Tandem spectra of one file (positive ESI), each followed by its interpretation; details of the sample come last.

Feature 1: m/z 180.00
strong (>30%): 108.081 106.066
Likely inorganic or metal-containing ion. A better scan would help confirm this. RT = 18 s

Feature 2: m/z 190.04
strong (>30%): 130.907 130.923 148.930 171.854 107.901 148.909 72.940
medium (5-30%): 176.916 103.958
Likely inorganic or metal-containing ion. RT = 19 s

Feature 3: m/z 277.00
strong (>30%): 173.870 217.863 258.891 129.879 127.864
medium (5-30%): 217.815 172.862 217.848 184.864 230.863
Likely inorganic or metal-containing ion. RT = 20 s

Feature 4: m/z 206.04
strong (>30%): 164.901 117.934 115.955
Likely inorganic or metal-containing ion. A better scan would help confirm this. RT = 16 s

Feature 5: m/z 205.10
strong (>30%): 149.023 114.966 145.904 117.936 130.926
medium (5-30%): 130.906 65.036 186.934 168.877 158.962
Likely inorganic or metal-containing ion. A better scan would help confirm this. RT = 17 s

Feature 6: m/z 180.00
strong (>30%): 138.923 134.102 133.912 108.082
Likely inorganic or metal-containing ion. A better scan would help confirm this. RT = 15 s

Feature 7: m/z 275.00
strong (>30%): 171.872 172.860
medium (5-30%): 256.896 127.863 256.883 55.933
Likely inorganic or metal-containing ion. A better scan would help confirm this. RT = 15 s

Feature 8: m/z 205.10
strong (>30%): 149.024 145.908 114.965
Likely inorganic or metal-containing ion. A better scan would help confirm this. RT = 20 s

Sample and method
Species: Mus musculus
MS platform: ABI Sciex 5600 TripleTOF
Genotype: Ahr heterozygous (Ahr+/-)
Material: serum
Treatment: none (chow diet)
This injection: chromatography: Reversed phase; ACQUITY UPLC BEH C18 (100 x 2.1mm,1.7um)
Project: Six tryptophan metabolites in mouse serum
